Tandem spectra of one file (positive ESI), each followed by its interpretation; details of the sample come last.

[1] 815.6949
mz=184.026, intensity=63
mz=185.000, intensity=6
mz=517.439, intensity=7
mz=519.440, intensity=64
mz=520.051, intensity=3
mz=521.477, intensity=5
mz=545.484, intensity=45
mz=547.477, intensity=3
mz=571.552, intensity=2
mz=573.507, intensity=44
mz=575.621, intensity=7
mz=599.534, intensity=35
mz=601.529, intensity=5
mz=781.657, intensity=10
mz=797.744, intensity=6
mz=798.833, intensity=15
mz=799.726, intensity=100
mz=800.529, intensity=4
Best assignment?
Tentative composition C47H96N2O6P+. Elutes at 66.9 min.

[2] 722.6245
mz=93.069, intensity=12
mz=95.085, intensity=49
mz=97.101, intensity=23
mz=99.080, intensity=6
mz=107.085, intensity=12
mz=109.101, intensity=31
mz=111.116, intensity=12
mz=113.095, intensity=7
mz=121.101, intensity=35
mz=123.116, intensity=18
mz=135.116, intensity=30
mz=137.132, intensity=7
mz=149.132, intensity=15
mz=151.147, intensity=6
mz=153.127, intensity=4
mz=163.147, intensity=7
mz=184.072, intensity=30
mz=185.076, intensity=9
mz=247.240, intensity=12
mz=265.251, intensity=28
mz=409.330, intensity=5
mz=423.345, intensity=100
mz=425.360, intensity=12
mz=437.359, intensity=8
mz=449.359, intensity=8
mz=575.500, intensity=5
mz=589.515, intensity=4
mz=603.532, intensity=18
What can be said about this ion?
Small ions: 121.101 C9H13+, 109.101 C8H13+, 95.085 C7H11+. Candidate ion formulas, none certain: C44H84NO6+, score 0.89. Top candidate: [M+NH4]+ of C44H80O6. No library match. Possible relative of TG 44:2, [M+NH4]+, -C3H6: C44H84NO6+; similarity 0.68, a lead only. Elutes at 64.4 min.

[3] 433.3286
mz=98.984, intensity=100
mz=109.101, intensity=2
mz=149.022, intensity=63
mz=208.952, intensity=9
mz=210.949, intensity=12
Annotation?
Tentative composition C27H45O4+. Some main peaks are unassigned, so the spectrum may be mixed. Elutes at 64.5 min.

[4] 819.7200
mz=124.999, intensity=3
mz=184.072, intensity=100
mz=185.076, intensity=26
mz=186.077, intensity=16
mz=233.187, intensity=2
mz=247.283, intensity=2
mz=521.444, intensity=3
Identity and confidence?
A weak lead: SM 42:0;O2, C47H97N2O6P, [M+H]+. The selected precursor is its M+2 isotope peak. Elutes at 66.9 min.

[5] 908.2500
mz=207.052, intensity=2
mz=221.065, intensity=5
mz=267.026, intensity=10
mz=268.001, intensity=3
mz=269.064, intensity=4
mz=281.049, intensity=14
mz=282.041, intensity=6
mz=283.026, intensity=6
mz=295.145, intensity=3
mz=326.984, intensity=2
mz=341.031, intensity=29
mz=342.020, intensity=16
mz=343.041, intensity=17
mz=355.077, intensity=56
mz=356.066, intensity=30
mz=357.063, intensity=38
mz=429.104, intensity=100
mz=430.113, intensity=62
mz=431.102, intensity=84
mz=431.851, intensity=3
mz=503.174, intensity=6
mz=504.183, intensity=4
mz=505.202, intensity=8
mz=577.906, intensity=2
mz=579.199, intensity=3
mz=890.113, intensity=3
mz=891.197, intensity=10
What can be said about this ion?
Likely siloxane background ion. A better scan would help confirm this. Elutes at 65.2 min.

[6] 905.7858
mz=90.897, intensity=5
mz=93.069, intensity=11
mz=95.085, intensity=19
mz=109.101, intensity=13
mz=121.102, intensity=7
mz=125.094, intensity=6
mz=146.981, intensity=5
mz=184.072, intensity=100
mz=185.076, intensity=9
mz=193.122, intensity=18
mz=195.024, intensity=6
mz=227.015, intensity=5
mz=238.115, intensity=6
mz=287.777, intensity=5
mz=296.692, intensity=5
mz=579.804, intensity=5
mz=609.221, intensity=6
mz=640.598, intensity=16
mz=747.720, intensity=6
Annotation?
Small ions: 109.101 C8H13+, 95.085 C7H11+, 93.069 C7H9+. Formula: undetermined. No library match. Elutes at 64.5 min.

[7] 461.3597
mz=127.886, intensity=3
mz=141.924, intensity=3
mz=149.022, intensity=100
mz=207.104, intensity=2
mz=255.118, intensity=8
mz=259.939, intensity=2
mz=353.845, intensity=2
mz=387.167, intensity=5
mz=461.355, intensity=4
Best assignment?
Likely formula C29H48O4 ([M+H]+, ion C29H49O4+). Class: Benzene and substituted derivatives. Elutes at 64.2 min.
Chance of each structure for C29H48O4 [M+H]+: 0.16 1-O-decyl 2-O-undecyl benzene-1,2-dicarboxylate, CCCCCCCCCCCOC(=O)c1ccccc1C(=O)OCCCCCCCCCC; 0.10 2-henicosoxycarbonylbenzoic acid, CCCCCCCCCCCCCCCCCCCCCOC(=O)c1ccccc1C(=O)O; 0.03 2-O-heptan-2-yl 1-O-tetradecyl benzene-1,2-dicarboxylate, CCCCCCCCCCCCCCOC(=O)c1ccccc1C(=O)OC(C)CCCCC; 0.71 something else

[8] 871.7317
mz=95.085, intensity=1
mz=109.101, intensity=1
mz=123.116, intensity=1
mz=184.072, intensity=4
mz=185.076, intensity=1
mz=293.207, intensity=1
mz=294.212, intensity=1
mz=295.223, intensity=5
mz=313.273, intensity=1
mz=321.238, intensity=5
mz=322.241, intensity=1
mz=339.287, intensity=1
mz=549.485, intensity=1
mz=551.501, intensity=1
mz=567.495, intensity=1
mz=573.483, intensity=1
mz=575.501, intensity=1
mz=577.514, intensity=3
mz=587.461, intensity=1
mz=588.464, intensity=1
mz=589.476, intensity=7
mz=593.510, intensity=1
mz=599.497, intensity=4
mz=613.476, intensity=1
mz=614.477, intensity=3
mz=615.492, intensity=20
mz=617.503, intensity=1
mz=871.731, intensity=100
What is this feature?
Fragment formulas: 615.492 C37H68NaO5+, 589.476 C35H66NaO5+, 321.238 C18H34NaO3+, 295.223 C16H32NaO3+. Tentative composition C53H100NaO7+. Elutes at 65.8 min.

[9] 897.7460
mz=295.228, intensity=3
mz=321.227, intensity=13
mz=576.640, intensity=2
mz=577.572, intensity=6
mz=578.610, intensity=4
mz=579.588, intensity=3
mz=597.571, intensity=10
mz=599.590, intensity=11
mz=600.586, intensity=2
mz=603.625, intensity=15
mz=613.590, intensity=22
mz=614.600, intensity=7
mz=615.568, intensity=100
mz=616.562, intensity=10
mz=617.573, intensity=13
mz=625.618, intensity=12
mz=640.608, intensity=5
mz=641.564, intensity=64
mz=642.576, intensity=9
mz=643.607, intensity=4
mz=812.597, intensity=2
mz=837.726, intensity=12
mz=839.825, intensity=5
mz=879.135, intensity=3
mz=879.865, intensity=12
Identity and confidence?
Mass differences fit C2H4O2 to 837.726. Tentative composition C55H102NaO7+. Elutes at 65.9 min.

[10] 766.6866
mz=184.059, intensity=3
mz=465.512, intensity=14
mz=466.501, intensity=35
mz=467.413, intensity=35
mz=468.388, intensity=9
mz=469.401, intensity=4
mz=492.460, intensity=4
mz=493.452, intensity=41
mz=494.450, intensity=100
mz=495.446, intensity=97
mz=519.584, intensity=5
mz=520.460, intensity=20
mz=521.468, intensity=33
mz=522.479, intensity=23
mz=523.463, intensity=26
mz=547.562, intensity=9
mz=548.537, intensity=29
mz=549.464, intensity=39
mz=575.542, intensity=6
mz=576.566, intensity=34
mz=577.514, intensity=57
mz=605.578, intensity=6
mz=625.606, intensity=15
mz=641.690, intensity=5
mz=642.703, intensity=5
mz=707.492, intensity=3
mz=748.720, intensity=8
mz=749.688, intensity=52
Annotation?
Fragments: 641.690 C46H89+, 577.514 C37H69O4+, 548.537 C36H70NO2+, 519.584 C37H75+. Tentative composition C47H92NO6+. Elutes at 66.4 min.

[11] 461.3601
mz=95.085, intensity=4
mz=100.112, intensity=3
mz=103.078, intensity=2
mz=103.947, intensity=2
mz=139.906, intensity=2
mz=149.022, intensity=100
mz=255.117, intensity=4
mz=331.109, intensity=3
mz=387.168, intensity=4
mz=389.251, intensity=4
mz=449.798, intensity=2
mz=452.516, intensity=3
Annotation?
Likely formula C29H48O4 ([M+H]+, ion C29H49O4+). Class: Benzene and substituted derivatives. Elutes at 65.8 min.
Chance of each structure for C29H48O4 [M+H]+: 0.16 1-O-decyl 2-O-undecyl benzene-1,2-dicarboxylate, CCCCCCCCCCCOC(=O)c1ccccc1C(=O)OCCCCCCCCCC; 0.10 2-henicosoxycarbonylbenzoic acid, CCCCCCCCCCCCCCCCCCCCCOC(=O)c1ccccc1C(=O)O; 0.03 2-O-heptan-2-yl 1-O-tetradecyl benzene-1,2-dicarboxylate, CCCCCCCCCCCCCCOC(=O)c1ccccc1C(=O)OC(C)CCCCC; 0.71 something else

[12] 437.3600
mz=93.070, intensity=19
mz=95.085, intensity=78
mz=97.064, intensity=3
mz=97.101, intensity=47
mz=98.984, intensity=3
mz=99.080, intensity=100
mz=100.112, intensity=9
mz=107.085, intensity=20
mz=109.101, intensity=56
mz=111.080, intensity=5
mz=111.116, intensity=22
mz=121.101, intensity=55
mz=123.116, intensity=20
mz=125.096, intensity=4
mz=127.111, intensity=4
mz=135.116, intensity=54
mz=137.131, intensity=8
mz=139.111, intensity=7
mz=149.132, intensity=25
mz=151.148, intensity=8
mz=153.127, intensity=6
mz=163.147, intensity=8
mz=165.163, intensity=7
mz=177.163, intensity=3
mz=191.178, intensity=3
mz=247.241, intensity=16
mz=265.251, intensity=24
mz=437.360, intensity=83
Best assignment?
Tentative composition C27H49O4+. Elutes at 65.2 min.

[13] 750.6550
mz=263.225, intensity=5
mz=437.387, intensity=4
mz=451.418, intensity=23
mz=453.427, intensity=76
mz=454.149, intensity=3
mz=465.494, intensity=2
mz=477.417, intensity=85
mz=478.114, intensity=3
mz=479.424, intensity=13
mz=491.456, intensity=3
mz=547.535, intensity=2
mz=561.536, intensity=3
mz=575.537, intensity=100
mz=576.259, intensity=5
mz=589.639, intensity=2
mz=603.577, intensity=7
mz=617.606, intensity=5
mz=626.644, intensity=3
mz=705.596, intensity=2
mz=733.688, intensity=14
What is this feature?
Ion formula C46H88NO6+; adduct and structure open. Class: Glycerolipids. A better scan would help confirm this. Elutes at 65.9 min.

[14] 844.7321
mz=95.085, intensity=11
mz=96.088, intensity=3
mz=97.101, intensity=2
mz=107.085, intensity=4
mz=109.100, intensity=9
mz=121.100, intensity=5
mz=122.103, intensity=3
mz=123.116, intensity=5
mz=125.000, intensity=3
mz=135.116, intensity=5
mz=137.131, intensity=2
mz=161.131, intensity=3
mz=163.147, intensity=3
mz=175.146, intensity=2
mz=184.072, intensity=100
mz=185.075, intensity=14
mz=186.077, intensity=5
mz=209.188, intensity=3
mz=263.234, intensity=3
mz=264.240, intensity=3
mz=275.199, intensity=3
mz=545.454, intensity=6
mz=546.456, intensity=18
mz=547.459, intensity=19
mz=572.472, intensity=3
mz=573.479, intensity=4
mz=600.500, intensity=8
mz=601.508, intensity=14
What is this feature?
Small ions: 121.100 C9H13+, 109.100 C8H13+, 95.085 C7H11+. Formula: undetermined. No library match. Elutes at 67.0 min.

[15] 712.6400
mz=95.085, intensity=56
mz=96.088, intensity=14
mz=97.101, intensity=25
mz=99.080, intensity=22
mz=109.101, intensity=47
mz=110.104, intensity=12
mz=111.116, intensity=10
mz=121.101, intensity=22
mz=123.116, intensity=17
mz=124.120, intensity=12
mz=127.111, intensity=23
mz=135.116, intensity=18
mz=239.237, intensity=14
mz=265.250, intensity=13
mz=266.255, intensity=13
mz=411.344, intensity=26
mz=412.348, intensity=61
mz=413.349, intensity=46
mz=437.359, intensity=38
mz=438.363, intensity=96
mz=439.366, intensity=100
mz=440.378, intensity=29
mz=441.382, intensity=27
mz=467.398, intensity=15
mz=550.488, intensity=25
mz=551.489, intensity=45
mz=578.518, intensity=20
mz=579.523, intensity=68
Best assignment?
Peaks explained: 411.344 C25H47O4+, 109.101 C8H13+, 95.085 C7H11+. Tentative composition C43H86NO6+. Elutes at 64.9 min.

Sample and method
Organism: Mus musculus
Acquired on: LTQ Orbitrap Velos
Method: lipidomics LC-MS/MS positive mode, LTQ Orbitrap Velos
Time: 1 days
Material: lung
Title: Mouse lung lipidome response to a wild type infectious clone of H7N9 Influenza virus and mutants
Keywords: omics, lipidomics, H7N9
